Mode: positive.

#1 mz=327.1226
59.0498	7	C3H7O+
74.0970	32
81.0704	8	C6H9+
93.0703	6	C7H9+
95.0860	9	C7H11+
119.0856	5	C9H11+
131.0492	7	C9H7O+
137.0596	9	C8H9O2+
147.0439	6	C9H7O2+
147.0802	7
161.0598	7	C10H9O2+
163.1115	6	C11H15O+
177.0545	38	C10H9O3+
187.1117	5	C13H15O+
207.0649	100	C11H11O4+
208.0684	14
283.1691	13
295.0599	11
Tentative composition C19H19O5+. Retention time: 4.9 min.

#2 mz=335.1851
74.0970	100
81.0704	30	C6H9+
93.0703	25	C7H9+
95.0859	35	C7H11+
107.0857	35	C8H11+
109.1014	31	C8H13+
119.0857	27	C9H11+
121.1013	33
133.1011	29
145.1011	24
147.1167	23
159.1167	28
175.1117	29	C12H15O+
187.1117	24	C13H15O+
233.1168	24	C14H17O3+
265.0492	83
271.1685	24	C18H23O2+ (loss of CH2O2 + H2O)
273.1843	36	C18H25O2+ (loss of CH2O3)
Ion formula C19H27O5+; adduct and structure open. Retention time: 5.4 min.

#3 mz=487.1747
74.0970	8
91.0547	3
107.0494	2
119.0493	13	C8H7O+
137.0596	6	C8H9O2+
147.0440	100	C9H7O2+
148.0473	10
263.1066	3
291.1012	11	C19H15O3+
292.1053	3
323.1273	5	C20H19O4+
C29H27O7+; most likely C29H26O7 as [M+H]+. No structure assigned. Retention time: 5.2 min.

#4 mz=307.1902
71.0497	22	C4H7O+
81.0704	13	C6H9+
93.0702	13	C7H9+
95.0859	14	C7H11+
107.0858	15	C8H11+
119.0856	16	C9H11+
121.1013	20
145.1010	12
159.1168	14
173.1322	13
219.1380	14	C14H19O2+ (loss of C4H8O2)
243.1741	15	C17H23O+ (loss of CH2O2 + H2O)
261.1845	14	C17H25O2+ (loss of CH2O2)
267.1012	13
271.1685	13
281.0806	100
296.1039	33
307.1895	25	C18H27O4+ (precursor)
Ion formula C18H27O4+; adduct and structure open. Retention time: 4.7 min.

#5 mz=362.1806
74.0970	100	C4H12N+
95.0860	47	C7H11+
107.0858	55	C8H11+
109.1014	79	C8H13+
119.0856	43	C9H11+
121.1013	48
149.0597	76	C9H9O2+
155.0704	73	C8H11O3+
159.1167	44
173.0803	44	C8H13O4+
231.1379	38	C15H19O2+
283.1687	49
285.1844	59
301.1787	58
303.1945	39
319.1900	36
345.1580	55
347.1864	39
Tentative composition C16H28NO8+. Retention time: 5.4 min.

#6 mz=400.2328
74.0970	100	C4H12N+
81.0704	23	C6H9+
93.0701	13	C7H9+
95.0859	16	C7H11+
107.0858	34	C8H11+
121.1014	17
133.1012	15
145.1012	12
147.0804	20
149.0961	15
159.1169	12
167.1066	39	C10H15O2+
285.1493	22	C18H21O3+
301.1794	15	C19H25O3+ (loss of CH9NO4)
303.1599	14	C18H23O4+ (loss of C2H11NO3)
319.1910	15	C19H27O4+ (loss of CH7NO3)
321.1693	19	C18H25O5+ (loss of C2H9NO2)
356.2580	20
Tentative composition C20H34NO7+. Retention time: 5.3 min.

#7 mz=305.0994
81.0704	25	C6H9+
93.0703	21	C7H9+
95.0859	25	C7H11+
105.0702	18	C8H9+
107.0859	29	C8H11+
109.1015	18	C8H13+
119.0857	20	C9H11+
121.1014	20
133.1014	19
145.1012	20
147.1169	18
159.1167	22
173.1325	24
215.1432	21
259.1326	18
259.1687	38
261.1479	18
305.0990	100	C14H18NaO6+ (precursor)
Ion formula C14H18NaO6+; adduct and structure open. Another ion of the same compound would help confirm this. Retention time: 4.8 min.

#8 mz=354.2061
74.0970	13	C4H12N+
93.0703	3	C7H9+
95.0859	3	C7H11+
107.0858	4	C8H11+
119.0857	2	C9H11+
121.1012	2
137.0596	8	C8H9O2+
147.0803	4
151.0388	4	C8H7O3+
161.0960	9	C11H13O+
173.0959	2	C12H13O+
211.1116	3	C15H15O+
267.1737	6	C19H23O+ (loss of C3H5NO2)
313.1793	18	C20H25O3+ (loss of C2H3N)
314.1812	4
337.1792	11	C22H25O3+ (loss of NH3)
338.1818	3
354.2058	100	C22H28NO3+ (precursor)
Tentative composition C22H28NO3+. Retention time: 5.2 min.

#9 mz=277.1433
81.0704	15	C6H9+
93.0703	11	C7H9+
95.0859	16	C7H11+
105.0702	11	C8H9+
107.0858	12	C8H11+
109.1014	12	C8H13+
119.0857	15	C9H11+
121.1013	19
123.0442	42	C7H7O2+
123.0805	10	C8H11O+
133.1012	11
145.1012	12
159.1169	10
187.1482	10	C14H19+ (loss of C2H2O4)
215.1429	15	C15H19O+ (loss of CH2O3)
233.1540	15	C15H21O2+ (loss of CO2)
235.0751	20
277.1439	100	C16H21O4+ (precursor)
Tentative composition C16H21O4+. Retention time: 5.4 min.

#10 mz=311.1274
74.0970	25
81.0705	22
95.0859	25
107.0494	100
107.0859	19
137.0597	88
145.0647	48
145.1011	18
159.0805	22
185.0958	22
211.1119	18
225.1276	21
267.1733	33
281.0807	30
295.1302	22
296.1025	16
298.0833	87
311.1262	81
Losses from the precursor: C3H2O3 to 225.1276. Fragments with one fitting formula: 107.0859 C8H11+, 107.0494 C7H7O+, 95.0859 C7H11+. Retention time: 5.3 min.

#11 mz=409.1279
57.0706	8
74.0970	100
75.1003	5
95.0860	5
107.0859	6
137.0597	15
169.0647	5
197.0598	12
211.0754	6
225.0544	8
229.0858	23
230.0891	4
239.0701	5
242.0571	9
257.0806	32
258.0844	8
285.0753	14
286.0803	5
Fragments with one fitting formula: 137.0597 C8H9O2+, 107.0859 C8H11+, 95.0860 C7H11+. Retention time: 5.3 min.

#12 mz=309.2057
67.0548	42	C5H7+
71.0497	59	C4H7O+
74.0970	50
79.0547	33	C6H7+
81.0704	60	C6H9+
91.0547	35	C7H7+
93.0702	45	C7H9+
95.0859	39	C7H11+
105.0702	34	C8H9+
107.0494	40	C7H7O+
107.0858	35	C8H11+
119.0855	32	C9H11+
121.1014	39
123.0805	61	C8H11O+
131.0855	31
145.1011	30
281.0806	100
296.1035	45
C18H29O4+; most likely C18H28O4 as [M+H]+. No structure assigned. Retention time: 5.1 min.

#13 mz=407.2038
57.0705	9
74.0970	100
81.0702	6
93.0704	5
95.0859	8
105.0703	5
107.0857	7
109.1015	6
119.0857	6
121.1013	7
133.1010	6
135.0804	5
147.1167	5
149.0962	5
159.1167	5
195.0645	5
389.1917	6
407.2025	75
C20H32NaO7+; most likely C20H32O7 as [M+Na]+. No structure assigned. Much of the strong signal is not assigned to this ion. Retention time: 5.4 min.

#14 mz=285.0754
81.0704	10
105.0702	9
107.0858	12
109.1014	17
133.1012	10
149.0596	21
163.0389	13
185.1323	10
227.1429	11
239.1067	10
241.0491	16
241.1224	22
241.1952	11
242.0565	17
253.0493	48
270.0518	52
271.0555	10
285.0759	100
Ion formula C16H13O5+; adduct and structure open. Retention time: 4.7 min.

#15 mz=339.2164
71.0498	18	C4H7O+
74.0970	98
95.0859	25	C7H11+
121.1012	20
123.0804	17	C8H11O+
127.0756	20	C7H11O2+
137.0597	100	C8H9O2+
137.0960	18	C9H13O+
145.1012	19
147.1168	18
149.0961	20
161.0960	23	C11H13O+
189.0909	18
241.1045	23
257.1896	50	C18H25O+ (loss of CH6O4)
275.2000	20	C18H27O2+ (loss of CH2O2 + H2O)
291.1013	20
301.2159	17
C19H31O5+; most likely C19H30O5 as [M+H]+. No structure assigned. Retention time: 5.3 min.

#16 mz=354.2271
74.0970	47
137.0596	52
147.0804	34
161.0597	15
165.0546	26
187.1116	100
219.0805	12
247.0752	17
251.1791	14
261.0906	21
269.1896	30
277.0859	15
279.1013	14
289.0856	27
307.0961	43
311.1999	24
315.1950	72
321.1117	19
Tentative composition C19H32NO5+. Retention time: 4.8 min.

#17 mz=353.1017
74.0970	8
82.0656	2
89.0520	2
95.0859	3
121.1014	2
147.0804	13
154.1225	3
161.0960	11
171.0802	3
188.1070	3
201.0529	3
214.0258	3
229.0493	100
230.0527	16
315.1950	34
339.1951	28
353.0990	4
Fragments with one fitting formula: 74.0970 C4H12N+. Retention time: 5.1 min.

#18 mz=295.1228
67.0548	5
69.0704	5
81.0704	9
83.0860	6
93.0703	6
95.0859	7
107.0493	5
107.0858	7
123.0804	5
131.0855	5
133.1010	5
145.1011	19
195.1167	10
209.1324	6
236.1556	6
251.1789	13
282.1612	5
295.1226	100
Fragments with one fitting formula: 123.0804 C8H11O+, 107.0858 C8H11+, 107.0493 C7H7O+, 95.0859 C7H11+, 93.0703 C7H9+, 83.0860 C6H11+, 81.0704 C6H9+. Retention time: 5.1 min.

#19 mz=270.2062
81.0704	18	C6H9+
83.0860	21	C6H11+
95.0859	19	C7H11+
100.1124	20	C6H14N+
105.0701	18	C8H9+
107.0858	28	C8H11+
123.0441	87	C7H7O2+
124.1121	24	C8H14N+
145.1010	22
152.1068	26	C9H14NO+
157.1010	20
170.1175	100	C9H16NO2+
171.1173	28
185.1323	18	C14H17+ (loss of CH11NO3)
225.1636	20
227.1428	74
245.1535	19
252.1958	18	C15H26NO2+ (loss of H2O)
C15H28NO3+; most likely C15H27NO3 as [M+H]+. No structure assigned. Retention time: 5.4 min.

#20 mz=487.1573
74.0970	46
81.0704	9	C6H9+
93.0703	8	C7H9+
95.0859	10	C7H11+
107.0494	15	C7H7O+
107.0857	12	C8H11+
119.0491	15	C8H7O+
119.0855	8	C9H11+
121.1013	9
122.0813	11
133.1011	9
137.0596	31	C8H9O2+
145.0650	8	C10H9O+
147.0440	100	C9H7O2+
148.0474	9
151.0391	9	C8H7O3+
291.1007	15
487.1564	13	C20H32KO11+ (precursor)
Tentatively CC(O)CC(=O)OC(C)CC(=O)OC(C)CC(=O)OC(C)CC(=O)OC(C)CC(=O)O (C20H32O11, [M+K]+). Another ion of the same compound would help confirm this. Retention time: 5.3 min.

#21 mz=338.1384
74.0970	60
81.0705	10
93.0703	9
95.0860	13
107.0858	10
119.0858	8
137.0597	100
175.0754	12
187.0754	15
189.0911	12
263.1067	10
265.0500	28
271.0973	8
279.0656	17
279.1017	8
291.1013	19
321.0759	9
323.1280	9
Losses from the precursor: C3H9N to 279.0656. Fragments with one fitting formula: 119.0858 C9H11+, 107.0858 C8H11+, 95.0860 C7H11+, 93.0703 C7H9+. Retention time: 5.4 min.

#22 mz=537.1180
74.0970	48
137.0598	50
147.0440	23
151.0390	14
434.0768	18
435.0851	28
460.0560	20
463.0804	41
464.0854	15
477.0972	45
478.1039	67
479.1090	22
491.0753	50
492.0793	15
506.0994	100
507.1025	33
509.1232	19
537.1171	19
Losses from the precursor: CO to 509.1232, C2H4O2 to 477.0972. Fragments with one fitting formula: 137.0598 C8H9O2+. Retention time: 5.2 min.

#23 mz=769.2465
74.0970	3
107.0493	3	C7H7O+
137.0595	8	C8H9O2+
147.0442	3	C9H7O2+
349.1995	5	C18H30NaO5+
373.1997	2	C20H30NaO5+
387.1777	6	C20H28NaO6+
389.1949	6	C20H30NaO6+
391.2076	3
403.1727	4	C20H28NaO7+
405.1873	4
517.1447	8
518.1536	3
531.1619	3	C28H28NaO9+
533.1395	6
534.1467	2
547.1580	3	C28H28NaO10+
769.2456	100	C40H42NaO14+ (precursor)
Ion formula C40H42NaO14+; adduct and structure open. Another ion of the same compound would help confirm this. Retention time: 5.1 min.

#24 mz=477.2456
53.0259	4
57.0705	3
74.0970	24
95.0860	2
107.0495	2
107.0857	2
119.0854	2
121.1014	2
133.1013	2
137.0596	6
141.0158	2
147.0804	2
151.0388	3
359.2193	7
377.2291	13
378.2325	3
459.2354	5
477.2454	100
Losses from the precursor: H2O to 459.2354. Fragments with one fitting formula: 151.0388 C8H7O3+, 119.0854 C9H11+, 107.0857 C8H11+, 107.0495 C7H7O+, 95.0860 C7H11+, 74.0970 C4H12N+. Retention time: 5.2 min.

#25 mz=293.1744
81.0704	18	C6H9+
95.0859	19	C7H11+
97.0651	31	C6H9O+
99.0444	27	C5H7O2+
123.1169	46	C9H15+
125.0598	46	C7H9O2+
135.1167	23
145.1011	17
147.0804	17
171.1167	23
189.1273	25	C13H17O+
211.1481	22	C16H19+ (loss of CH6O4)
229.1585	76	C16H21O+ (loss of CH2O2 + H2O)
230.1626	20
247.1693	29	C16H23O2+ (loss of CH2O2)
275.1638	100	C17H23O3+ (loss of H2O)
276.1671	22
277.1431	32	C16H21O4+ (loss of CH4)
C17H25O4+; most likely C17H24O4 as [M+H]+. No structure assigned. Retention time: 4.8 min.

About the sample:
Source given for the study: environmental samples
Acquired on: Q Exactive HF
Preparation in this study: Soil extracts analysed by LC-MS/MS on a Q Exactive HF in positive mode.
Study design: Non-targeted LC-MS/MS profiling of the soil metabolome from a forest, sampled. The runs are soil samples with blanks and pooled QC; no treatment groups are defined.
Run details: setting: forest; method: positive mode LC-MS/MS, Q Exactive HF; material: forest soil
Data set: Tuebingen Forest Soil Meta-Metabolome
